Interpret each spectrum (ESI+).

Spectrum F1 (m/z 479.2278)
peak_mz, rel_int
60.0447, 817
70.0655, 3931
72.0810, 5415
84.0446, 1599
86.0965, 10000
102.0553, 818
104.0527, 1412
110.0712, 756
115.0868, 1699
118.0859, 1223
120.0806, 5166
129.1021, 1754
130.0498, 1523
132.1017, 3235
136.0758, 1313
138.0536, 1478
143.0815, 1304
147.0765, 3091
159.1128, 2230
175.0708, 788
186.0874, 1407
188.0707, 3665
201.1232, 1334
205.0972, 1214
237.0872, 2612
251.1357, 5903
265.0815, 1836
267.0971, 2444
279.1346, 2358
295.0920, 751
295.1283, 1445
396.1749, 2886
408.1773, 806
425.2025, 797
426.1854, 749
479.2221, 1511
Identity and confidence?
By mass alone: 147.0765 C5H11N2O3+, 143.0815 C6H11N2O2+, 136.0758 C8H10NO+, 130.0498 C5H8NO3+, 118.0859 C5H12NO2+, 115.0868 C5H11N2O+, 102.0553 C4H8NO2+, 86.0965 C5H12N+, 84.0446 C4H6NO+, 72.0810 C4H10N+, 70.0655 C4H8N+, 60.0447 C2H6NO+. Commonly read as 86.0965 (leucine or isoleucine immonium), 84.0446 (glutamate or glutamine fragment), 70.0655 (proline immonium), though other structures fit. Formula candidates: C26H31N4O5+ (95% of fragment height). Retention time: 56 s.

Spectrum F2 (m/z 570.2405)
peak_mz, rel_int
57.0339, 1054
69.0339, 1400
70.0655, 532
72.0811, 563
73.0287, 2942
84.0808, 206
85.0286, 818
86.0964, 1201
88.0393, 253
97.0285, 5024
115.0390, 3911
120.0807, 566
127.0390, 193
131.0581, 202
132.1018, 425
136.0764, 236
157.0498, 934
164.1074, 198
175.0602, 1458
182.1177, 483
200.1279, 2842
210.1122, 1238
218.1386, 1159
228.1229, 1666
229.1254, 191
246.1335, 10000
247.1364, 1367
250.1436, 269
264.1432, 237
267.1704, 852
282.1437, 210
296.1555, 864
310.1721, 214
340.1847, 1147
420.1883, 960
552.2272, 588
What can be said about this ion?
Ion C23H40NO15+, likely [M+H]+ of C23H39NO15; structure open. Retention time: 56 s.
Annotated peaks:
  552.2272 C23H38NO14+ loss of H2O
  420.1883 C18H30NO10+ loss of C5H10O5
  246.1335 C11H20NO5+
  228.1229 C11H18NO4+
  218.1386 C10H20NO4+
  210.1122 C11H16NO3+
  200.1279 C10H18NO3+
  182.1177 C10H16NO2+
  175.0602 C7H11O5+
  157.0498 C7H9O4+
  132.1018 C6H14NO2+
  115.0390 C5H7O3+
  97.0285 C5H5O2+
  86.0964 C5H12N+
  85.0286 C4H5O2+
  73.0287 C3H5O2+
  72.0811 C4H10N+
  70.0655 C4H8N+
  69.0339 C4H5O+
  57.0339 C3H5O+

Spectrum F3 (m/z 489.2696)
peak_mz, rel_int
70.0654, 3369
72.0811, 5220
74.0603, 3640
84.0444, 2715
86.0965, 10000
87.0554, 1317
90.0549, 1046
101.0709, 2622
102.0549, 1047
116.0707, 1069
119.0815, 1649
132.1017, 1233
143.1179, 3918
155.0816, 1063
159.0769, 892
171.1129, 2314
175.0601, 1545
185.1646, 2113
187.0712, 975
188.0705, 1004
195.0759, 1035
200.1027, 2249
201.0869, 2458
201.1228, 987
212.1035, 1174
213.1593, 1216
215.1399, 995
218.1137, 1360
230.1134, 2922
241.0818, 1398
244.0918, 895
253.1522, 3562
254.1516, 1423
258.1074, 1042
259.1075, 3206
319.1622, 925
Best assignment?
By mass alone: 155.0816 C7H11N2O2+, 143.1179 C7H15N2O+, 119.0815 C4H11N2O2+, 116.0707 C5H10NO2+, 102.0549 C4H8NO2+, 101.0709 C4H9N2O+, 90.0549 C3H8NO2+, 87.0554 C3H7N2O+, 86.0965 C5H12N+, 84.0444 C4H6NO+, 74.0603 C3H8NO+, 72.0811 C4H10N+, 70.0654 C4H8N+. Commonly read as 86.0965 (leucine or isoleucine immonium), 84.0444 (glutamate or glutamine fragment), 70.0654 (proline immonium), though other structures fit. Formula candidates: C25H37N4O6+ (100% of fragment height). Retention time: 58 s.

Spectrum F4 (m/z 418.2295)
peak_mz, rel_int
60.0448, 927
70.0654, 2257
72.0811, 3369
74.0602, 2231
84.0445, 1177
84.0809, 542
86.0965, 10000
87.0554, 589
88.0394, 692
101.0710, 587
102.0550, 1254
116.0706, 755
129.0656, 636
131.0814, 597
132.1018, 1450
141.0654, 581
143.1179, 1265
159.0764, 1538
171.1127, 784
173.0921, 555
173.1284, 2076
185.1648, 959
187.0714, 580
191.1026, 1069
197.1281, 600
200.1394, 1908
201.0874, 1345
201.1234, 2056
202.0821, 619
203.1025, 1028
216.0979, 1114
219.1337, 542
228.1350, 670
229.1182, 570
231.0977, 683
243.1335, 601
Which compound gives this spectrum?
Ion formula probably C17H32N5O7+. A better scan would help confirm this. Retention time: 58 s.
Annotated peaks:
  243.1335 C11H19N2O4+ loss of C6H13N3O3
  231.0977 C9H15N2O5+ loss of C8H17N3O2
  229.1182 C10H17N2O4+ loss of C7H15N3O3
  228.1350 C10H18N3O3+ loss of C7H14N2O4
  219.1337 C9H19N2O4+ loss of C8H13N3O3
  216.0979 C8H14N3O4+
  203.1025 C8H15N2O4+
  202.0821 C7H12N3O4+
  201.1234 C9H17N2O3+
  201.0874 C8H13N2O4+
  200.1394 C9H18N3O2+
  197.1281 C10H17N2O2+
  191.1026 C7H15N2O4+
  187.0714 C7H11N2O4+
  185.1648 C10H21N2O+
  173.1284 C8H17N2O2+
  173.0921 C7H13N2O3+
  171.1127 C8H15N2O2+
  159.0764 C6H11N2O3+
  143.1179 C7H15N2O+
  141.0654 C6H9N2O2+
  132.1018 C6H14NO2+
  131.0814 C5H11N2O2+
  129.0656 C5H9N2O2+
  116.0706 C5H10NO2+
  102.0550 C4H8NO2+
  101.0710 C4H9N2O+
  88.0394 C3H6NO2+
  87.0554 C3H7N2O+
  86.0965 C5H12N+
  84.0809 C5H10N+
  84.0445 C4H6NO+
  74.0602 C3H8NO+
  72.0811 C4H10N+
  70.0654 C4H8N+
  60.0448 C2H6NO+

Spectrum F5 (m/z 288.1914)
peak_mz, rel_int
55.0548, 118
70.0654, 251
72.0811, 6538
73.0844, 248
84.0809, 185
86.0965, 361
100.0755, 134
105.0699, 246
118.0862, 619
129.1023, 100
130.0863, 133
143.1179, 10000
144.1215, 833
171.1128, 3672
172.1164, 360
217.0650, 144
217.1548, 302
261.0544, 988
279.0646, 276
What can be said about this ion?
Tentatively Ala-Val-Val, CC(N)C(=O)NC(C(=O)NC(C(=O)O)C(C)C)C(C)C or a related isomer (C13H25N3O4, [M+H]+). Retention time: 56 s.
Candidates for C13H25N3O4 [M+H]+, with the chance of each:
  0.70 Ala-Val-Val, CC(N)C(=O)NC(C(=O)NC(C(=O)O)C(C)C)C(C)C
  0.30 not listed
Annotated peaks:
  171.1128 C8H15N2O2+ loss of C5H11NO2
  143.1179 C7H15N2O+ loss of C6H11NO3
  118.0862 C5H12NO2+ loss of C8H14N2O2
  72.0811 C4H10N+

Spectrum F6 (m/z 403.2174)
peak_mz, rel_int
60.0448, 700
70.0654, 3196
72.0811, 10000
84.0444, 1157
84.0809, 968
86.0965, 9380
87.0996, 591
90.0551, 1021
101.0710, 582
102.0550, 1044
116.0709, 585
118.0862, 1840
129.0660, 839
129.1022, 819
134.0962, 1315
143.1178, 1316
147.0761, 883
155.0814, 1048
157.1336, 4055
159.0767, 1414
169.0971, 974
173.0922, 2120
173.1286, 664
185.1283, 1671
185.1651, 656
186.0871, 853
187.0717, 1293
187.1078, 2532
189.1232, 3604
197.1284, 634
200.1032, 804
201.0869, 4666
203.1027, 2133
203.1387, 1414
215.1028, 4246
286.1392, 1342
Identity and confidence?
Ion C17H31N4O7+, likely [M+H]+ of C17H30N4O7; structure open. Retention time: 58 s.
Annotated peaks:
  286.1392 C12H20N3O5+ loss of C5H11NO2
  215.1028 C9H15N2O4+ loss of C8H16N2O3
  203.1387 C9H19N2O3+
  203.1027 C8H15N2O4+
  201.0869 C8H13N2O4+
  200.1032 C8H14N3O3+
  197.1284 C10H17N2O2+
  189.1232 C8H17N2O3+
  187.1078 C8H15N2O3+
  187.0717 C7H11N2O4+
  186.0871 C7H12N3O3+
  185.1651 C10H21N2O+
  185.1283 C9H17N2O2+
  173.1286 C8H17N2O2+
  173.0922 C7H13N2O3+
  169.0971 C8H13N2O2+
  159.0767 C6H11N2O3+
  157.1336 C8H17N2O+
  155.0814 C7H11N2O2+
  147.0761 C5H11N2O3+
  143.1178 C7H15N2O+
  134.0962 C9H12N+
  129.1022 C6H13N2O+
  129.0660 C5H9N2O2+
  118.0862 C5H12NO2+
  116.0709 C5H10NO2+
  102.0550 C4H8NO2+
  101.0710 C4H9N2O+
  90.0551 C3H8NO2+
  86.0965 C5H12N+
  84.0809 C5H10N+
  84.0444 C4H6NO+
  72.0811 C4H10N+
  70.0654 C4H8N+
  60.0448 C2H6NO+

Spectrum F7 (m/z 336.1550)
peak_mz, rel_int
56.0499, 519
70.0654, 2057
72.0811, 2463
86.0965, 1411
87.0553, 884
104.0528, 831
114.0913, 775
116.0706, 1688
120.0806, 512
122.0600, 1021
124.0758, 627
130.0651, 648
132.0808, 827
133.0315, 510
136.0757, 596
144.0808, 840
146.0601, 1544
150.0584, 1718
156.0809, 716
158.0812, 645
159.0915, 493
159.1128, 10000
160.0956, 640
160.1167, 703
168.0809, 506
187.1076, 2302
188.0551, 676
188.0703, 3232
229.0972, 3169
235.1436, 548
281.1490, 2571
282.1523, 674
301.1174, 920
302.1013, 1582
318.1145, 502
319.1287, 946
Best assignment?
Ion C16H22N3O5+, likely [M+H]+ of C16H21N3O5; structure open. A better scan would help confirm this. Retention time: 59 s.
Candidates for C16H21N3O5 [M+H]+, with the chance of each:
  0.29 Gly-Tyr-Pro, NCC(=O)NC(Cc1ccc(O)cc1)C(=O)N1CCCC1C(=O)O
  0.71 not listed
Annotated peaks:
  319.1287 C16H19N2O5+ loss of NH3
  301.1174 C16H17N2O4+ loss of H2O + NH3
  281.1490 C14H21N2O4+ loss of C2HNO
  235.1436 C13H19N2O2+ loss of C3H3NO3
  229.0972 C13H13N2O2+ loss of C3H9NO3
  188.0703 C11H10NO2+ loss of C5H12N2O3
  188.0551 C7H10NO5+ loss of C9H12N2
  187.1076 C8H15N2O3+ loss of C8H7NO2
  168.0809 C12H10N+ loss of C4H12N2O5
  159.1128 C7H15N2O2+ loss of C9H7NO3
  159.0915 C10H11N2+ loss of C6H11NO5
  158.0812 C7H12NO3+ loss of C9H10N2O2
  156.0809 C11H10N+ loss of C5H12N2O5
  146.0601 C9H8NO+ loss of C7H14N2O4
  144.0808 C10H10N+ loss of C6H12N2O5
  136.0757 C8H10NO+
  132.0808 C9H10N+
  130.0651 C9H8N+
  124.0758 C7H10NO+
  122.0600 C7H8NO+
  116.0706 C5H10NO2+
  114.0913 C6H12NO+
  87.0553 C3H7N2O+
  86.0965 C5H12N+
  72.0811 C4H10N+
  70.0654 C4H8N+
  56.0499 C3H6N+

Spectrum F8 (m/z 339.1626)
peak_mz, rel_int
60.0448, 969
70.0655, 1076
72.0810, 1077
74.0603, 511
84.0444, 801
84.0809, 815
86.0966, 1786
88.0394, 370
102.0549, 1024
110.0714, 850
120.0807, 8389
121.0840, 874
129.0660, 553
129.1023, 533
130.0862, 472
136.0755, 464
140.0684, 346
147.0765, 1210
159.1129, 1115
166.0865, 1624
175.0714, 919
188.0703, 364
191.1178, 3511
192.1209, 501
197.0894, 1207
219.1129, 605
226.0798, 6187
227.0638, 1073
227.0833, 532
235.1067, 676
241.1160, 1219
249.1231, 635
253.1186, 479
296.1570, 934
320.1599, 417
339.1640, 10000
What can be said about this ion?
Ion C13H24N4NaO5+, likely [M+Na]+ of C13H24N4O5; structure open. Retention time: 56 s.
Annotated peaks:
  339.1640 C13H24N4NaO5+ precursor
  296.1570 C12H23N3NaO4+ loss of HNCO
  253.1186 C12H17N2O4+ loss of CH7N2NaO
  249.1231 C13H17N2O3+ loss of H7N2NaO2
  241.1160 C9H18N2NaO4+ loss of C4H6N2O
  235.1067 C12H15N2O3+ loss of CH9N2NaO2
  227.0638 C7H12N2NaO5+ loss of C6H12N2
  226.0798 C7H13N3NaO4+ loss of C6H11NO
  219.1129 C12H15N2O2+ loss of CH9N2NaO3
  197.0894 C7H14N2NaO3+ loss of C6H10N2O2
  191.1178 C11H15N2O+ loss of C2H9N2NaO4
  188.0703 C11H10NO2+ loss of C2H14N3NaO3
  175.0714 C6H11N2O4+ loss of C7H13N2NaO
  166.0865 C9H12NO2+ loss of C4H12N3NaO3
  159.1129 C7H15N2O2+ loss of C6H9N2NaO3
  147.0765 C5H11N2O3+ loss of C8H13N2NaO2
  140.0684 C5H11NNaO2+ loss of C8H13N3O3
  136.0755 C8H10NO+
  130.0862 C6H12NO2+
  129.1023 C6H13N2O+
  129.0660 C5H9N2O2+
  110.0714 C5H8N3+
  102.0549 C4H8NO2+
  88.0394 C3H6NO2+
  86.0966 C5H12N+
  84.0809 C5H10N+
  84.0444 C4H6NO+
  74.0603 C3H8NO+
  72.0810 C4H10N+
  70.0655 C4H8N+
  60.0448 C2H6NO+

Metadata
Sample origin: Mus musculus
Mass spectrometer: Q Exactive
Material: feces
Method: C18 UHPLC, Q Exactive, positive mode
Strain: C57BL/6N
Study: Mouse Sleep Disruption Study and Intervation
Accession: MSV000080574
